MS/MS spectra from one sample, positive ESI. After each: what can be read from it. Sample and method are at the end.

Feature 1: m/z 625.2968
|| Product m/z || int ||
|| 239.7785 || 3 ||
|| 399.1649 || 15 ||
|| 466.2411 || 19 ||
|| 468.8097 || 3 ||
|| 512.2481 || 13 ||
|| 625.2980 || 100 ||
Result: Ion C29H42N6NaO8+, likely [M+Na]+ of C29H42N6O8; structure open. A better scan would help confirm this. Estimated probability 0.88. Elutes at 2.6 min.
Assigned peaks: 625.2980 precursor; 512.2481 C24H35N5NaO6+; 466.2411 C22H37NNaO8+; 399.1649 C18H24N4NaO5+

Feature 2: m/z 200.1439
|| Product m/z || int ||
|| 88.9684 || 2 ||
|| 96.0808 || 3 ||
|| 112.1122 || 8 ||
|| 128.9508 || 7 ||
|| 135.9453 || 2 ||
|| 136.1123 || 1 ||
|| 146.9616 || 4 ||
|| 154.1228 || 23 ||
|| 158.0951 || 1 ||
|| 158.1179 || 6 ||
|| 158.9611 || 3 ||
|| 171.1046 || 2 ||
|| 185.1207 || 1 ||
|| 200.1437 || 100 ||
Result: By mass alone: 96.0808 C6H10N+. Elutes at 2.8 min.

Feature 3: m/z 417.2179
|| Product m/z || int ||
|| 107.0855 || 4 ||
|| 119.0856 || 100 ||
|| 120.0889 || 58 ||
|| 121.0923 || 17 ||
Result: By mass alone: 119.0856 C9H11+. Tentative formulas, best first: C26H29N2O3+ (86% of fragment height). If right, neutral C26H28N2O3, [M+H]+. Elutes at 4.8 min.

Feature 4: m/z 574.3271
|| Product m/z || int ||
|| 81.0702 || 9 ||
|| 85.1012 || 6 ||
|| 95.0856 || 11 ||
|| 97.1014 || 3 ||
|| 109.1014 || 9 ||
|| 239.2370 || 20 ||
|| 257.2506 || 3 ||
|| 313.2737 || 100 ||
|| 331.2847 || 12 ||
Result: Tentatively the lipid SQMG 16:0 (C25H48O11S, [M+NH4]+). Estimated probability 0.59. Elutes at 5.1 min.
Assigned peaks: 331.2847 C19H39O4+; 313.2737 C19H37O3+; 239.2370 C16H31O+; 109.1014 C8H13+; 95.0856 C7H11+; 85.1012 C6H13+; 81.0702 C6H9+

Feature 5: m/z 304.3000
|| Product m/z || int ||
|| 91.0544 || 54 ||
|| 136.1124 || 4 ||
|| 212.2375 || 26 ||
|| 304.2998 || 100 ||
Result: Ion C21H38N+, likely [M]+ of C21H38N; structure open. Likely class: Benzene and substituted derivatives. Estimated probability 0.88. Elutes at 5.2 min.
Possible structures for C21H38N [M]+ (probability): 30% Benzododecinium, CCCCCCCCCCCC[N+](C)(C)Cc1ccccc1; 5% benzyl-dodecan-2-yl-dimethylazanium, CCCCCCCCCCC(C)[N+](C)(C)Cc1ccccc1; 65% something else
Assigned peaks: 304.2998 precursor; 212.2375 C14H30N+; 136.1124 C9H14N+; 91.0544 C7H7+

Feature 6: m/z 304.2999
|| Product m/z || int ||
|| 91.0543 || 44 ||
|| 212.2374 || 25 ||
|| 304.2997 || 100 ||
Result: Benzododecinium, CCCCCCCCCCCC[N+](C)(C)Cc1ccccc1 or a close isomer (C21H38N, [M]+). Likely class: Benzene and substituted derivatives. Estimated probability 0.97. Elutes at 5.3 min.
Possible structures for C21H38N [M]+ (probability): 97% Benzododecinium, CCCCCCCCCCCC[N+](C)(C)Cc1ccccc1; 3% something else
Assigned peaks: 304.2997 precursor; 212.2374 C14H30N+; 91.0543 C7H7+

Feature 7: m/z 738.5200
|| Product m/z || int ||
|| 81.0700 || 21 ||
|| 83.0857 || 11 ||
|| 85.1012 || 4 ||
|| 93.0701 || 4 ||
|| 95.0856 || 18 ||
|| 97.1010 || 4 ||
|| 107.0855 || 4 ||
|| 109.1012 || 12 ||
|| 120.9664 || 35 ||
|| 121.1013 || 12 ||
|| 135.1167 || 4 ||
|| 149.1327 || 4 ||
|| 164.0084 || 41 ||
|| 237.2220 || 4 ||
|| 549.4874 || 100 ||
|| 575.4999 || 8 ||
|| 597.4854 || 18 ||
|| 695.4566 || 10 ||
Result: By mass alone: 121.1013 C9H13+, 109.1012 C8H13+, 95.0856 C7H11+, 83.0857 C6H11+, 81.0700 C6H9+. Elutes at 5.5 min.

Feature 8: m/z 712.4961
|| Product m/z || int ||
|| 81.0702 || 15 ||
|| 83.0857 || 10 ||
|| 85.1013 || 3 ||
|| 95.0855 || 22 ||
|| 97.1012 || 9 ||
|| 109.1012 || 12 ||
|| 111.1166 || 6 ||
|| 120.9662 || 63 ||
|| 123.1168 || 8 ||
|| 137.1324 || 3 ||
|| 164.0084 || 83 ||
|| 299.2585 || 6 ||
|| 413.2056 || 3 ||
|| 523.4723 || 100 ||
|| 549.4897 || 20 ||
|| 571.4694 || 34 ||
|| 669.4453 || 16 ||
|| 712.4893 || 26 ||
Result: By mass alone: 123.1168 C9H15+, 111.1166 C8H15+, 109.1012 C8H13+, 97.1012 C7H13+, 95.0855 C7H11+, 83.0857 C6H11+, 81.0702 C6H9+. Elutes at 5.5 min.

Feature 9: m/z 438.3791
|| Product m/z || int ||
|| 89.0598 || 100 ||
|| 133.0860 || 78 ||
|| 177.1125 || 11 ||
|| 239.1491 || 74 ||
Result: Ion C23H52NO6+, likely [M+NH4]+ of C23H48O6; structure open. Likely class: Organooxygen compounds. Estimated probability 0.89. Elutes at 5.6 min.
Possible structures for C23H48O6 [M+NH4]+ (probability): 20% 2-[2-[2-[2-(2-tridecoxyethoxy)ethoxy]ethoxy]ethoxy]ethanol, CCCCCCCCCCCCCOCCOCCOCCOCCOCCO; 11% CCCCCCCCCCCC(C)OCCOCCOCCOCCOCCO (in silico); 69% something else
Assigned peaks: 239.1491 C10H23O6+

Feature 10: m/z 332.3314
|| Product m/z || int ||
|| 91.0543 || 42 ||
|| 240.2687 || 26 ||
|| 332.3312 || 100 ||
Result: [M]+ of C23H42N; a weak lead is Benzyl-dimethyl-tetradecylammonium, CCCCCCCCCCCCCC[N+](C)(C)Cc1ccccc1 or something close to it. Estimated probability 0.60. Elutes at 5.6 min.
Possible structures (probability): 60% Benzyl-dimethyl-tetradecylammonium, CCCCCCCCCCCCCC[N+](C)(C)Cc1ccccc1 as [M]+; 3% N-benzyl-14-methylpentadecan-1-amine, CC(C)CCCCCCCCCCCCCNCc1ccccc1 as [M+H]+; 3% Piptamine(antibiotic), CCCCCCCCCCCCCCCN(C)Cc1ccccc1 as [M+H]+; 34% something else
Assigned peaks: 332.3312 precursor; 240.2687 C16H34N+; 91.0543 C7H7+

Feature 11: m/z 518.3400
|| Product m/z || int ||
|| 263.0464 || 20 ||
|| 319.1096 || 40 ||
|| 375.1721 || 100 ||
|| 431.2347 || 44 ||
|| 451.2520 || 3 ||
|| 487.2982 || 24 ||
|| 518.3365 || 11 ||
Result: Neutral losses: CH5N to 487.2982. Tentative formulas, best first: C30H49NO4P+ (81% of fragment height). Elutes at 5.7 min.

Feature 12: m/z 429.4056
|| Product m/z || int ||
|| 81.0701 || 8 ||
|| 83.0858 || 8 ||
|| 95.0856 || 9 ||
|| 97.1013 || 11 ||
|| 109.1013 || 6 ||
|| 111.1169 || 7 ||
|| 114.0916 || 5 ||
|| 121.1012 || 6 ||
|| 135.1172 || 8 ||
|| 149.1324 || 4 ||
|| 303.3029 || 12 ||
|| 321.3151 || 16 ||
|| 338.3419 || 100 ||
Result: Ion formula probably C25H53N2O3+. Estimated probability 0.78. Elutes at 5.8 min.
Assigned peaks: 338.3419 C22H44NO+; 321.3151 C22H41O+; 149.1324 C11H17+; 135.1172 C10H15+; 121.1012 C9H13+; 114.0916 C6H12NO+; 111.1169 C8H15+; 109.1013 C8H13+; 97.1013 C7H13+; 95.0856 C7H11+; 83.0858 C6H11+; 81.0701 C6H9+

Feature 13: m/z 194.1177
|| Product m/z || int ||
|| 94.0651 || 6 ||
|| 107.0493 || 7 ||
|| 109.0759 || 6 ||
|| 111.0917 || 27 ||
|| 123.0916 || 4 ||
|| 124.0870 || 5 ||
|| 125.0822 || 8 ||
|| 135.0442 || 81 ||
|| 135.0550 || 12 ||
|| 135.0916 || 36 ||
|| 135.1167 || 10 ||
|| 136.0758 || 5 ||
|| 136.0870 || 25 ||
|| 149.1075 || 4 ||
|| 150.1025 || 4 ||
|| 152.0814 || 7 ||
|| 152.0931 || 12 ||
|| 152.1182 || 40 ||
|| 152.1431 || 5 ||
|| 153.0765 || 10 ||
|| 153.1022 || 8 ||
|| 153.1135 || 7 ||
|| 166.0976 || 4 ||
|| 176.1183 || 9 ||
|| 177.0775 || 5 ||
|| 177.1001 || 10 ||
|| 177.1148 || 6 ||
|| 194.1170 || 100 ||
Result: Ion formula probably C11H16NO2+. Elutes at 7.7 min.

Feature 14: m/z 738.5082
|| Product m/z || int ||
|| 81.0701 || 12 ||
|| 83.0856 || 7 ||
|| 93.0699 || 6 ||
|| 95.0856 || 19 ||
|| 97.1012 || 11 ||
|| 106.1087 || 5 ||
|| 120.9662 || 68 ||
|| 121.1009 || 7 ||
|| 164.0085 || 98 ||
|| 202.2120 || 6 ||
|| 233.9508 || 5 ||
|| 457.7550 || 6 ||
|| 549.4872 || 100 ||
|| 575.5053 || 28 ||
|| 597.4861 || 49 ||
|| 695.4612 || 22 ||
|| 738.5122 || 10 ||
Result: Probably PE 34:2, C39H74NO8P, as [M+Na]+. Another ion of the same compound would help confirm this. Estimated probability 0.72. Elutes at 7.7 min.
Assigned peaks: 738.5122 precursor; 695.4612 C37H69NaO8P+; 575.5053 C37H67O4+; 164.0085 C2H8NNaO4P+; 121.1009 C9H13+; 97.1012 C7H13+; 95.0856 C7H11+; 93.0699 C7H9+; 83.0856 C6H11+; 81.0701 C6H9+

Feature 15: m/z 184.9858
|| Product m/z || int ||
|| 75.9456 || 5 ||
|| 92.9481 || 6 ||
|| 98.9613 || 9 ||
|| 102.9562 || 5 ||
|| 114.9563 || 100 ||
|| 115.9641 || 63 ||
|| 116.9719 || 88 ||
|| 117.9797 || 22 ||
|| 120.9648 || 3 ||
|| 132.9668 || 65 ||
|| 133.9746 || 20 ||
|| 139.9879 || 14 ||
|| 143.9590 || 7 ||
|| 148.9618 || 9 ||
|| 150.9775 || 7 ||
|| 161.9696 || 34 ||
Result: Likely inorganic or metal-containing ion. Estimated probability 0.80. Elutes at 7.7 min.

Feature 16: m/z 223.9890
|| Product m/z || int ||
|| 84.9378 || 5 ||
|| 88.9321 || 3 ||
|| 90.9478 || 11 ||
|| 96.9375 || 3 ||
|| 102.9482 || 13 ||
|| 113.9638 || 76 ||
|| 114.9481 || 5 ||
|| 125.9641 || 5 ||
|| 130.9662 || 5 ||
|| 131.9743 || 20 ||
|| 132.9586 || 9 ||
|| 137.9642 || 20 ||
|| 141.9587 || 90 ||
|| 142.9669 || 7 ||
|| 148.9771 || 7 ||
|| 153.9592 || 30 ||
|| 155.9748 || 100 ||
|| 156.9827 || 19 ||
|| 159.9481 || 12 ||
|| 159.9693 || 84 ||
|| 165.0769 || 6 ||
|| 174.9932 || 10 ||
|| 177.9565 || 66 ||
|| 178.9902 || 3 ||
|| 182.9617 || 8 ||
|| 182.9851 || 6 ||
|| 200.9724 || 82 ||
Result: Likely inorganic or metal-containing ion. Estimated probability 0.80. Elutes at 7.7 min.

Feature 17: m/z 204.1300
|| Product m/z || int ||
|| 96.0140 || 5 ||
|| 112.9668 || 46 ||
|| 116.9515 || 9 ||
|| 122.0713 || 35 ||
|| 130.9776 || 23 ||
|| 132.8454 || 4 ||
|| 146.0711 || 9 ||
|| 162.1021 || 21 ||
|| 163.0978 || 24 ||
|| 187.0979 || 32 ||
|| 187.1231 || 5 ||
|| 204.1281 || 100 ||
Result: Not annotated. Elutes at 7.7 min.

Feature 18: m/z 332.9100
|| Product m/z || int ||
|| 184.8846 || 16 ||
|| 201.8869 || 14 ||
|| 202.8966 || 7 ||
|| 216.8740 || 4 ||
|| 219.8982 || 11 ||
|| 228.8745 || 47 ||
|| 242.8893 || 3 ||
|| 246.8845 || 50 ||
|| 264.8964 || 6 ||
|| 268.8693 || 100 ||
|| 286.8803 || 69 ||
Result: Likely inorganic or metal-containing ion. Estimated probability 0.80. Elutes at 7.8 min.

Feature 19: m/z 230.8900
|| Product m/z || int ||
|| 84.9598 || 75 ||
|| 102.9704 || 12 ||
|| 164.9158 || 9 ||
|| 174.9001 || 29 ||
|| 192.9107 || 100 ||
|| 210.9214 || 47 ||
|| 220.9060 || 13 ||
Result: Likely inorganic or metal-containing ion. Estimated probability 0.80. Elutes at 7.8 min.

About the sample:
Species: Bacillus
Acquired on: Q Exactive
Preparation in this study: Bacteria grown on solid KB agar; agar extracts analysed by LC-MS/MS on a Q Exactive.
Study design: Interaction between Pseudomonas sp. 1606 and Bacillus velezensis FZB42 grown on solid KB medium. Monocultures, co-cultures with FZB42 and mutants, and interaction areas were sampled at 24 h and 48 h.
Strain: FZB42
Time: 24 h
Dataset: Pseud Bac interaction
